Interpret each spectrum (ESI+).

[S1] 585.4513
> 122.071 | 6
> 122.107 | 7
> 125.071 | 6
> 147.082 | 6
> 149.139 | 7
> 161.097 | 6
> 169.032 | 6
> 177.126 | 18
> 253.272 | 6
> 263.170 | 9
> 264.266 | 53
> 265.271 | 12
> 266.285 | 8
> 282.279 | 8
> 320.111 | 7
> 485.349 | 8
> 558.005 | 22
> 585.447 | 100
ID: Small ions: 149.139 C5H17N4O+, 125.071 C6H9N2O+, 122.071 C6H8N3+. Elutes at 9.5 min.

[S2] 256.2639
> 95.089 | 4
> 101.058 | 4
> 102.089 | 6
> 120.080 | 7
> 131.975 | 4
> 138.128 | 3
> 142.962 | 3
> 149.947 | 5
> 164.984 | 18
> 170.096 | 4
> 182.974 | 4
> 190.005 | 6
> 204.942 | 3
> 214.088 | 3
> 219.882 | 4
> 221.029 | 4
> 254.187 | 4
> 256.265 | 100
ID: Not annotated. Elutes at 7.0 min.

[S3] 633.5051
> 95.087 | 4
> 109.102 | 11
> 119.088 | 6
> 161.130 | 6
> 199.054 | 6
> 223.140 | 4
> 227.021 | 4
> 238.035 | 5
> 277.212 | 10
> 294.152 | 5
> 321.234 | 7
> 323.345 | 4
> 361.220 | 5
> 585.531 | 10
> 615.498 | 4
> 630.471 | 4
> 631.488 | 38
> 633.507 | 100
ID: Best ion formula, uncertain: C37H70NaO6+. Elutes at 9.1 min.

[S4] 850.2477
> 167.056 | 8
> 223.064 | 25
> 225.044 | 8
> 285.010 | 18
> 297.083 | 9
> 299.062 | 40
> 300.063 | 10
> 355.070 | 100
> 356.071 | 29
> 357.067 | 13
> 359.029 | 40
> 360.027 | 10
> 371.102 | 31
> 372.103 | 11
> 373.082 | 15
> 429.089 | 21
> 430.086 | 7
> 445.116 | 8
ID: Reads as siloxane background ion. Elutes at 9.2 min.

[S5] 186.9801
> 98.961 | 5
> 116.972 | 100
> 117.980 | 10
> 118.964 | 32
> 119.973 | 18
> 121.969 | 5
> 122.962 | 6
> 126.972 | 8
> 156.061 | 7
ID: Reads as inorganic or metal-containing ion. Elutes at 11.0 min.

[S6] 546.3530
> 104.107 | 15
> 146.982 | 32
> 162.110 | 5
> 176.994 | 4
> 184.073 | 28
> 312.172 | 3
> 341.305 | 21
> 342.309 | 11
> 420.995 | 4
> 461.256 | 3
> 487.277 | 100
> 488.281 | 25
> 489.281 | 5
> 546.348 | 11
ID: Ion formula C26H54NNaO7P+; adduct and structure open. A better scan would help confirm this. Elutes at 6.4 min.

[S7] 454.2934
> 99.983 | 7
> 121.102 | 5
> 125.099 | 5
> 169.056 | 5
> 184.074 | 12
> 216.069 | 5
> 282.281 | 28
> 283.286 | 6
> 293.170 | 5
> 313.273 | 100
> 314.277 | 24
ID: Ion formula C21H45NO7P+; adduct and structure open. Class: Glycerophospholipids. A better scan would help confirm this. Elutes at 5.8 min.
Fragment ions: 313.273 C19H37O3+ | 184.074 C5H15NO4P+

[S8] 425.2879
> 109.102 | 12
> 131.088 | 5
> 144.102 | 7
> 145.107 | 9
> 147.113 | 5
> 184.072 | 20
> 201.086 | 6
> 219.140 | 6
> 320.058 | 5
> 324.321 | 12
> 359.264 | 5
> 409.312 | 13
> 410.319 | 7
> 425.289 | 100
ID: Small ions: 147.113 C6H15N2O2+, 144.102 C7H14NO2+. Elutes at 5.9 min.

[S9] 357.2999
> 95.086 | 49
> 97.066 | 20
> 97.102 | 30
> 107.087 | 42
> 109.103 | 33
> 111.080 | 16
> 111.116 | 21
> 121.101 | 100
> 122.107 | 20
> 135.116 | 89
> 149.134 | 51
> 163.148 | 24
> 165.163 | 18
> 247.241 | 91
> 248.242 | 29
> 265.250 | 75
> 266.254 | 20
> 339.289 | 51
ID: Losses from the precursor: H2O to 339.289. Small ions: 135.116 C10H15+, 121.101 C9H13+, 111.080 C7H11O+, 97.102 C7H13+. Elutes at 7.2 min.

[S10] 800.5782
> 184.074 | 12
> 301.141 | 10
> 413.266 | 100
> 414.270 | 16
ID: C44H83NO9P+; most likely C44H82NO9P as [M+H]+. No structure assigned. Class: Glycerophospholipids. Elutes at 8.2 min.
Fragment ions: 413.266 C19H42O7P+ | 301.141 C11H26O7P+ | 184.074 C5H15NO4P+

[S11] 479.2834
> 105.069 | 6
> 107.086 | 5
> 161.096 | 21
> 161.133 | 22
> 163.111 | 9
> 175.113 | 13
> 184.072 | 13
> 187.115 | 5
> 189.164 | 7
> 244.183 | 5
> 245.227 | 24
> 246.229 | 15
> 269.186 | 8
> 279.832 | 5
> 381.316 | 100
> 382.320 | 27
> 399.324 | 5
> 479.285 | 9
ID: Small ions: 163.111 C11H15O+, 161.133 C12H17+, 105.069 C8H9+. Elutes at 6.1 min.

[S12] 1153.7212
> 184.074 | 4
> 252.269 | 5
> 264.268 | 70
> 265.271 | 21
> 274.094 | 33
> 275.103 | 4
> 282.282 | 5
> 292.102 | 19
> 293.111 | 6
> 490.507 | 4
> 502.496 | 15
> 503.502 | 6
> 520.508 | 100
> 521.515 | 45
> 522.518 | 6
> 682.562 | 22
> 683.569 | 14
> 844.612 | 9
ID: Ion formula C57H105N2O21+; adduct and structure open. Class: Sphingolipids. Elutes at 8.6 min.
Fragment ions: 844.612 C46H86NO12+ | 682.562 C40H76NO7+ | 502.496 C34H64NO+ | 292.102 C11H18NO8+ | 275.103 C14H15N2O4+ | 274.094 C14H14N2O4+• | 264.268 C18H34N+ | 252.269 C17H34N+

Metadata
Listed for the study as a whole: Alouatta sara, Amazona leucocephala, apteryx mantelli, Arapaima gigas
Mass spectrometer: maXis
Sample: order: suliformes; extract: methanol (100%); method: positive ESI, C18, maXis qTOF; material: gall bladder
Study: BileAcid - AnimalExtracts 88 positive
Keywords: bile acid, animal extract
MassIVE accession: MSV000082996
